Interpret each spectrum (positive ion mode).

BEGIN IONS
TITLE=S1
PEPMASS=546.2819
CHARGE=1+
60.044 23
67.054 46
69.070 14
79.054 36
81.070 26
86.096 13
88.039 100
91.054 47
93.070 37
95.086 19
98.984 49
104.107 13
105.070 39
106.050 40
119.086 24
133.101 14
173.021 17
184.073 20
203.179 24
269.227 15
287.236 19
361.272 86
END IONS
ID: A weak lead: LPS 20:4, C26H44NO9P, [M+H]+. Estimated probability 0.58. Retention 8.4 min.
Assigned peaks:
60.044: C2H6NO+
67.054: C5H7+
69.070: C5H9+
79.054: C6H7+
81.070: C6H9+
86.096: C5H12N+
88.039: C3H6NO2+
91.054: C7H7+
93.070: C7H9+
95.086: C7H11+
98.984: H4O4P+
104.107: C5H14NO+
105.070: C8H9+
106.050: C3H8NO3+
119.086: C9H11+
133.101: C10H13+
173.021: C3H10O6P+
184.073: C5H15NO4P+
203.179: C15H23+
269.227: C20H29+
287.236: C20H31O+
361.272: C23H37O3+

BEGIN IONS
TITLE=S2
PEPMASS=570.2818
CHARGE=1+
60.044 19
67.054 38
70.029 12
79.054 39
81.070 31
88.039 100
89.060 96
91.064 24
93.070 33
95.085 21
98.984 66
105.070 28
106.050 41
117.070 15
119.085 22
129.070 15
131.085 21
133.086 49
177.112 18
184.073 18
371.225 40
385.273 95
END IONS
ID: Probably LPS 22:6, C28H44NO9P, as [M+H]+. Estimated probability 0.85. Retention 8.4 min.
Assigned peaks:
60.044: C2H6NO+
67.054: C5H7+
70.029: C3H4NO+
79.054: C6H7+
81.070: C6H9+
88.039: C3H6NO2+
89.060: C4H9O2+
93.070: C7H9+
95.085: C7H11+
98.984: H4O4P+
105.070: C8H9+
106.050: C3H8NO3+
117.070: C9H9+
119.085: C9H11+
129.070: C10H9+
131.085: C10H11+
133.086: C6H13O3+
177.112: C8H17O4+
184.073: C5H15NO4P+
371.225: C26H29NO+•

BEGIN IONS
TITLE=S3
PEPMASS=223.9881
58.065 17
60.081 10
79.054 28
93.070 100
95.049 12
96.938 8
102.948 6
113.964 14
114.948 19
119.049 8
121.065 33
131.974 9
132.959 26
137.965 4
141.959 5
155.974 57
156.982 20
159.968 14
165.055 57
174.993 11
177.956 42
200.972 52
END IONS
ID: Reads as inorganic or metal-containing ion. Estimated probability 0.80. Retention 8.4 min.

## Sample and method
Organism or sample type: Mus musculus
Mass spectrometer: Q Exactive
Material: liver
Extract: 70% methanol
Data set: BAAT knockout mouse metabolome
